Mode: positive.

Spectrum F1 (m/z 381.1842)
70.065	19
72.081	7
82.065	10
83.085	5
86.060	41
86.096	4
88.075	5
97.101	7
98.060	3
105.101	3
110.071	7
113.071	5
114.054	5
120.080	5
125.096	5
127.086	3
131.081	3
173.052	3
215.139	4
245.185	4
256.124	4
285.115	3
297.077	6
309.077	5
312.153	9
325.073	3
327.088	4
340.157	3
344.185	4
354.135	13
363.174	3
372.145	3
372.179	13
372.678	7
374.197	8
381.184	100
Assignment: Low-mass fragments fit 127.086 C6H11N2O+, 125.096 C8H13O+, 120.080 C8H10N+, 114.054 C5H8NO2+, 113.071 C5H9N2O+, 110.071 C5H8N3+, 105.101 C4H13N2O+, 98.060 C5H8NO+, 97.101 C7H13+, 88.075 C4H10NO+, 86.096 C5H12N+, 86.060 C4H8NO+, 83.085 C6H11+, 82.065 C5H8N+, 72.081 C4H10N+, 70.065 C4H8N+. Often a marker: 110.071 (histidine immonium), 70.065 (proline immonium); isomers are possible. Observed at 173 s.

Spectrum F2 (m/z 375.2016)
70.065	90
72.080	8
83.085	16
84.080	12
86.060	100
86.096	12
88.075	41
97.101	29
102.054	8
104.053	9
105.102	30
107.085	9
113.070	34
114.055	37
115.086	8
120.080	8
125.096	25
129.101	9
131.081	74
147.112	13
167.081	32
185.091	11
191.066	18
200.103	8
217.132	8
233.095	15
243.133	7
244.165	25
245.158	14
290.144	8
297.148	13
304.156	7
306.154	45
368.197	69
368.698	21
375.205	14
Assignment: Low-mass fragments fit 167.081 C8H11N2O2+, 147.112 C6H15N2O2+, 131.081 C5H11N2O2+, 125.096 C8H13O+, 120.080 C8H10N+, 115.086 C5H11N2O+, 114.055 C5H8NO2+, 113.070 C5H9N2O+, 107.085 C8H11+, 105.102 C4H13N2O+, 97.101 C7H13+, 88.075 C4H10NO+, 86.096 C5H12N+, 86.060 C4H8NO+, 84.080 C5H10N+, 83.085 C6H11+, 72.080 C4H10N+, 70.065 C4H8N+. Often a marker: 70.065 (proline immonium); isomers are possible. Observed at 173 s.

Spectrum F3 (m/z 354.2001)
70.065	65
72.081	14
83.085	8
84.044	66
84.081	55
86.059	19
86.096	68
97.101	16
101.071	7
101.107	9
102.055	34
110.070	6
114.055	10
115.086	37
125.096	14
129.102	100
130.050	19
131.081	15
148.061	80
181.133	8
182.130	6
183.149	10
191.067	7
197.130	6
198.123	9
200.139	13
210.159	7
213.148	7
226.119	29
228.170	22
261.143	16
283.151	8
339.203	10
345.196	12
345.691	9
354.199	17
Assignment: Low-mass fragments fit 131.081 C5H11N2O2+, 130.050 C5H8NO3+, 129.102 C6H13N2O+, 125.096 C8H13O+, 115.086 C5H11N2O+, 114.055 C5H8NO2+, 110.070 C5H8N3+, 102.055 C4H8NO2+, 101.107 C5H13N2+, 101.071 C4H9N2O+, 97.101 C7H13+, 86.096 C5H12N+, 86.059 C4H8NO+, 84.081 C5H10N+, 84.044 C4H6NO+, 83.085 C6H11+, 72.081 C4H10N+, 70.065 C4H8N+. Often a marker: 86.096 (leucine or isoleucine immonium), 84.081 (lysine or pipecolate immonium), 84.044 (glutamate or glutamine fragment); isomers are possible. Observed at 175 s.

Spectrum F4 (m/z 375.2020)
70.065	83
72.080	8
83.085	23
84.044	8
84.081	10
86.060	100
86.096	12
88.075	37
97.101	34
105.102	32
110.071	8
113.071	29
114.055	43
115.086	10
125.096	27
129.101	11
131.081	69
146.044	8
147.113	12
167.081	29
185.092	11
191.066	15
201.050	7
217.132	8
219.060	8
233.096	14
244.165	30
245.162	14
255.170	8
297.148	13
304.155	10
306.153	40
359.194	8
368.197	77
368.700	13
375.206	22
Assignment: Low-mass fragments fit 147.113 C6H15N2O2+, 131.081 C5H11N2O2+, 125.096 C8H13O+, 115.086 C5H11N2O+, 114.055 C5H8NO2+, 113.071 C5H9N2O+, 110.071 C5H8N3+, 105.102 C4H13N2O+, 97.101 C7H13+, 88.075 C4H10NO+, 86.096 C5H12N+, 86.060 C4H8NO+, 84.081 C5H10N+, 84.044 C4H6NO+, 83.085 C6H11+, 72.080 C4H10N+, 70.065 C4H8N+. Often a marker: 70.065 (proline immonium); isomers are possible. Observed at 175 s.

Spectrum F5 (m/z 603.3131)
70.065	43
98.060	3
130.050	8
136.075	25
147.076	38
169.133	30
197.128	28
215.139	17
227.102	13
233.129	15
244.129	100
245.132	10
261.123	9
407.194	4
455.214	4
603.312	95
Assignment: Likely CC(C)C(N)C(=O)N1CCCC1C(=O)NC(Cc1ccc(O)cc1)C(=O)N1CCCC1C(=O)NC(CCC(N)=O)C(=O)O or a close isomer (C29H42N6O8, [M+H]+). Likely class: Polypeptides. Observed at 175 s.
Chance of each structure for C29H42N6O8 [M+H]+: CC(C)C(N)C(=O)N1CCCC1C(=O)NC(Cc1ccc(O)cc1)C(=O)N1CCCC1C(=O)NC(CCC(N)=O)C(=O)O: 79%; none of these: 21%
Annotated peaks: m/z 603.312 precursor; m/z 455.214 C20H31N4O8+; m/z 261.123 C14H17N2O3+; m/z 244.129 C10H18N3O4+; m/z 233.129 C13H17N2O2+; m/z 227.102 C10H15N2O4+; m/z 215.139 C10H19N2O3+; m/z 197.128 C10H17N2O2+; m/z 169.133 C9H17N2O+; m/z 147.076 C5H11N2O3+; m/z 136.075 C8H10NO+; m/z 130.050 C5H8NO3+; m/z 70.065 C4H8N+

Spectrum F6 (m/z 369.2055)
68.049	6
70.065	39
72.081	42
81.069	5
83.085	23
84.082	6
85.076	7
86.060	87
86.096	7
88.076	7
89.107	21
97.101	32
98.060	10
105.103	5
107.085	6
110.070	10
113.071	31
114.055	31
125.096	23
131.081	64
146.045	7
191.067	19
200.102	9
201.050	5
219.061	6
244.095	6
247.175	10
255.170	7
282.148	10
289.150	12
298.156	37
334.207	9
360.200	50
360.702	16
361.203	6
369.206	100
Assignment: Low-mass fragments fit 146.045 C5H8NO4+, 131.081 C5H11N2O2+, 125.096 C8H13O+, 114.055 C5H8NO2+, 113.071 C5H9N2O+, 107.085 C8H11+, 98.060 C5H8NO+, 97.101 C7H13+, 89.107 C4H13N2+, 86.060 C4H8NO+, 85.076 C4H9N2+, 83.085 C6H11+, 81.069 C6H9+, 72.081 C4H10N+, 70.065 C4H8N+, 68.049 C4H6N+. Often a marker: 70.065 (proline immonium); isomers are possible. Observed at 176 s.

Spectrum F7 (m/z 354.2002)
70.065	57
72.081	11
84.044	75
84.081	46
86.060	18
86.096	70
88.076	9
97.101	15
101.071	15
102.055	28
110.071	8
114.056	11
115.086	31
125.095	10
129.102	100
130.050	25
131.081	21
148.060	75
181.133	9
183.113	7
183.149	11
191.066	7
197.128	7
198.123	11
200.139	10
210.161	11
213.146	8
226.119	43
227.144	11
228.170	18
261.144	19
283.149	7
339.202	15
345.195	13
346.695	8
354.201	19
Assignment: Low-mass fragments fit 148.060 C5H10NO4+, 131.081 C5H11N2O2+, 130.050 C5H8NO3+, 129.102 C6H13N2O+, 115.086 C5H11N2O+, 110.071 C5H8N3+, 102.055 C4H8NO2+, 101.071 C4H9N2O+, 97.101 C7H13+, 88.076 C4H10NO+, 86.096 C5H12N+, 86.060 C4H8NO+, 84.081 C5H10N+, 84.044 C4H6NO+, 72.081 C4H10N+, 70.065 C4H8N+. Often a marker: 86.096 (leucine or isoleucine immonium), 84.081 (lysine or pipecolate immonium), 84.044 (glutamate or glutamine fragment); isomers are possible. Observed at 176 s.

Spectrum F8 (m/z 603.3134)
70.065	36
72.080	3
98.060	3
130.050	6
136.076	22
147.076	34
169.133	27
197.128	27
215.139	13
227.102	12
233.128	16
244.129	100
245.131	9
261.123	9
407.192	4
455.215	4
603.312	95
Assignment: Likely CC(C)C(N)C(=O)N1CCCC1C(=O)NC(Cc1ccc(O)cc1)C(=O)N1CCCC1C(=O)NC(CCC(N)=O)C(=O)O or a close isomer (C29H42N6O8, [M+H]+). Likely class: Polypeptides. Observed at 176 s.
Chance of each structure for C29H42N6O8 [M+H]+: CC(C)C(N)C(=O)N1CCCC1C(=O)NC(Cc1ccc(O)cc1)C(=O)N1CCCC1C(=O)NC(CCC(N)=O)C(=O)O: 79%; none of these: 21%
Annotated peaks: m/z 603.312 precursor; m/z 261.123 C14H17N2O3+; m/z 244.129 C10H18N3O4+; m/z 233.128 C13H17N2O2+; m/z 227.102 C10H15N2O4+; m/z 215.139 C10H19N2O3+; m/z 197.128 C10H17N2O2+; m/z 169.133 C9H17N2O+; m/z 147.076 C5H11N2O3+; m/z 136.076 C8H10NO+; m/z 130.050 C5H8NO3+; m/z 70.065 C4H8N+

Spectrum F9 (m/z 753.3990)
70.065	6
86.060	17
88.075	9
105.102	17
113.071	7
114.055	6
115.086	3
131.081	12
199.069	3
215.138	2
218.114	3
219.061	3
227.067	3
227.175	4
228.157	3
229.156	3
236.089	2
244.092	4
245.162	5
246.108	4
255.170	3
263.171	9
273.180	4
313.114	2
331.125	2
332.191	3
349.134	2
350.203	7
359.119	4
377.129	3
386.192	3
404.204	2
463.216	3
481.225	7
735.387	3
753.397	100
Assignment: Mass differences fit H2O to 735.387. Low-mass fragments fit 131.081 C5H11N2O2+, 115.086 C5H11N2O+, 114.055 C5H8NO2+, 113.071 C5H9N2O+, 105.102 C4H13N2O+, 88.075 C4H10NO+, 86.060 C4H8NO+, 70.065 C4H8N+. Often a marker: 70.065 (proline immonium); isomers are possible. Observed at 177 s.

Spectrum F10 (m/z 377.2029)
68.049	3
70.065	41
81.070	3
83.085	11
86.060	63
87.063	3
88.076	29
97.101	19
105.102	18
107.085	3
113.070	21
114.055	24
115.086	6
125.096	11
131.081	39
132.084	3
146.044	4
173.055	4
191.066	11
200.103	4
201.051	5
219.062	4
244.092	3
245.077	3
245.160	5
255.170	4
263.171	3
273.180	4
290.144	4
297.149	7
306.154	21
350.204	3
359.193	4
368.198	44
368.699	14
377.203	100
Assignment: Low-mass fragments fit 173.055 C6H9N2O4+, 131.081 C5H11N2O2+, 125.096 C8H13O+, 115.086 C5H11N2O+, 114.055 C5H8NO2+, 113.070 C5H9N2O+, 105.102 C4H13N2O+, 97.101 C7H13+, 88.076 C4H10NO+, 86.060 C4H8NO+, 83.085 C6H11+, 81.070 C6H9+, 70.065 C4H8N+. Often a marker: 70.065 (proline immonium); isomers are possible. Observed at 177 s.

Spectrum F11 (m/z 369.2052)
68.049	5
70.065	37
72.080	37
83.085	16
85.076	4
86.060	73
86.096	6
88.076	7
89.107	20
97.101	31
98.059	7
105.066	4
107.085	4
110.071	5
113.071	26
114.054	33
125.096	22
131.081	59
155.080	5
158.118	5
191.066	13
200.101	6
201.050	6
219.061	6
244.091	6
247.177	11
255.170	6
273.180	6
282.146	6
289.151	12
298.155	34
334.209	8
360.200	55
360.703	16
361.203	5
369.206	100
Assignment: Low-mass fragments fit 131.081 C5H11N2O2+, 125.096 C8H13O+, 114.054 C5H8NO2+, 113.071 C5H9N2O+, 110.071 C5H8N3+, 107.085 C8H11+, 105.066 C3H9N2O2+, 97.101 C7H13+, 89.107 C4H13N2+, 88.076 C4H10NO+, 86.096 C5H12N+, 86.060 C4H8NO+, 85.076 C4H9N2+, 83.085 C6H11+, 72.080 C4H10N+, 70.065 C4H8N+, 68.049 C4H6N+. Often a marker: 70.065 (proline immonium); isomers are possible. Observed at 177 s.

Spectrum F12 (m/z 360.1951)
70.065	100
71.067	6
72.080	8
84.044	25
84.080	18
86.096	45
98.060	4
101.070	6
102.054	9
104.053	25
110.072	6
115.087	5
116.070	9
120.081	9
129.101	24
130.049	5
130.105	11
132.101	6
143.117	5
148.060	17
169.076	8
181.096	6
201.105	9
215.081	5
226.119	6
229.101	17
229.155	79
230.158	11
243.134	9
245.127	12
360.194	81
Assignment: Tentatively Met-Pro-Ile, CCC(C)C(NC(=O)C1CCCN1C(=O)C(N)CCSC)C(=O)O or a related isomer (C16H29N3O4S, [M+H]+). Observed at 178 s.
Chance of each structure for C16H29N3O4S [M+H]+: Met-Pro-Ile, CCC(C)C(NC(=O)C1CCCN1C(=O)C(N)CCSC)C(=O)O: 12%; Met-Pro-Leu, CSCCC(N)C(=O)N1CCCC1C(=O)NC(CC(C)C)C(=O)O: 5%; none of these: 83%
Annotated peaks: m/z 360.194 precursor; m/z 245.127 C14H17N2O2+; m/z 243.134 C11H19N2O4+; m/z 229.155 C11H21N2O3+; m/z 229.101 C10H17N2O2S+; m/z 226.119 C10H16N3O3+; m/z 201.105 C9H17N2OS+; m/z 181.096 C9H13N2O2+; m/z 169.076 C11H9N2+; m/z 148.060 C5H10NO4+; m/z 143.117 C7H15N2O+; m/z 132.101 C6H14NO2+; m/z 130.049 C5H8NO3+; m/z 129.101 C6H13N2O+; m/z 120.081 C8H10N+; m/z 116.070 C5H10NO2+; m/z 115.087 C5H11N2O+; m/z 104.053 C4H10NS+; m/z 102.054 C4H8NO2+; m/z 101.070 C4H9N2O+; m/z 98.060 C5H8NO+; m/z 86.096 C5H12N+; m/z 84.080 C5H10N+; m/z 84.044 C4H6NO+; m/z 72.080 C4H10N+; m/z 70.065 C4H8N+

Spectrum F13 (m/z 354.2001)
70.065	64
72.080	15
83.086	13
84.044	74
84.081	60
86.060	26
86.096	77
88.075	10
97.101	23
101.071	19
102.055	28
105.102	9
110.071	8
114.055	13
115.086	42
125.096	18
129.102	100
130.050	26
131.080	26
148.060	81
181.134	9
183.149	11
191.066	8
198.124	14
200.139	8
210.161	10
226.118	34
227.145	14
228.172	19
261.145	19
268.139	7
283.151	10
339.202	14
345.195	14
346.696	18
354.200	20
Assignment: Low-mass fragments fit 148.060 C5H10NO4+, 130.050 C5H8NO3+, 129.102 C6H13N2O+, 125.096 C8H13O+, 115.086 C5H11N2O+, 110.071 C5H8N3+, 105.102 C4H13N2O+, 102.055 C4H8NO2+, 101.071 C4H9N2O+, 97.101 C7H13+, 88.075 C4H10NO+, 86.096 C5H12N+, 86.060 C4H8NO+, 84.081 C5H10N+, 84.044 C4H6NO+, 83.086 C6H11+, 72.080 C4H10N+, 70.065 C4H8N+. Often a marker: 86.096 (leucine or isoleucine immonium), 84.081 (lysine or pipecolate immonium), 84.044 (glutamate or glutamine fragment); isomers are possible. Observed at 178 s.

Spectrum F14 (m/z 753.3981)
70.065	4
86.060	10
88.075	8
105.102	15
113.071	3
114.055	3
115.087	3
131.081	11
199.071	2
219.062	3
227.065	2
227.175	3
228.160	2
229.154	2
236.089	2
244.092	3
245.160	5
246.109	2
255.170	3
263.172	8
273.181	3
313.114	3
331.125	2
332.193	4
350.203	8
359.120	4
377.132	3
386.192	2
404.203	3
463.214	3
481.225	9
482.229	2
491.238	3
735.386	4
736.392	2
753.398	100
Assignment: Mass differences fit H2O to 735.386. Low-mass fragments fit 131.081 C5H11N2O2+, 115.087 C5H11N2O+, 114.055 C5H8NO2+, 113.071 C5H9N2O+, 105.102 C4H13N2O+, 88.075 C4H10NO+, 86.060 C4H8NO+, 70.065 C4H8N+. Often a marker: 70.065 (proline immonium); isomers are possible. Observed at 178 s.

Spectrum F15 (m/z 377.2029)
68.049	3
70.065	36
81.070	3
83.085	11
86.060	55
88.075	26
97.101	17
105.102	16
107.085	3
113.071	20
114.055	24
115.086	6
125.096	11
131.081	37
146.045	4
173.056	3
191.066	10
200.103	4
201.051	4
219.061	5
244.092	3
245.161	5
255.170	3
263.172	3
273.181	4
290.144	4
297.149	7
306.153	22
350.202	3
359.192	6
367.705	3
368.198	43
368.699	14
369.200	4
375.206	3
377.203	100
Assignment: Mass differences fit H2O to 359.192. Low-mass fragments fit 173.056 C6H9N2O4+, 146.045 C5H8NO4+, 131.081 C5H11N2O2+, 125.096 C8H13O+, 115.086 C5H11N2O+, 114.055 C5H8NO2+, 113.071 C5H9N2O+, 107.085 C8H11+, 105.102 C4H13N2O+, 97.101 C7H13+, 88.075 C4H10NO+, 86.060 C4H8NO+, 83.085 C6H11+, 81.070 C6H9+, 70.065 C4H8N+. Often a marker: 70.065 (proline immonium); isomers are possible. Observed at 179 s.

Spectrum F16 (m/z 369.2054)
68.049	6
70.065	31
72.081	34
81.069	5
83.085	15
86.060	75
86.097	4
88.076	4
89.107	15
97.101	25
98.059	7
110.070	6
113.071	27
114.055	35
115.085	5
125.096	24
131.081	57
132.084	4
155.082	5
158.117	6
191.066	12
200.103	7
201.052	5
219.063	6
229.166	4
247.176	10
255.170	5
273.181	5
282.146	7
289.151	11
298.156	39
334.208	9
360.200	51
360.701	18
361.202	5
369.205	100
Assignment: Low-mass fragments fit 155.082 C7H11N2O2+, 131.081 C5H11N2O2+, 125.096 C8H13O+, 114.055 C5H8NO2+, 113.071 C5H9N2O+, 98.059 C5H8NO+, 97.101 C7H13+, 89.107 C4H13N2+, 88.076 C4H10NO+, 86.060 C4H8NO+, 83.085 C6H11+, 81.069 C6H9+, 72.081 C4H10N+, 70.065 C4H8N+, 68.049 C4H6N+. Often a marker: 70.065 (proline immonium); isomers are possible. Observed at 179 s.

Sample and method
Sample origin: Burkholderia cenocepacia
Instrument: impact II
Sample: extract: C18 SPE; strain: J2315; medium: M9 minimal medium; method: positive mode, impact II
Project: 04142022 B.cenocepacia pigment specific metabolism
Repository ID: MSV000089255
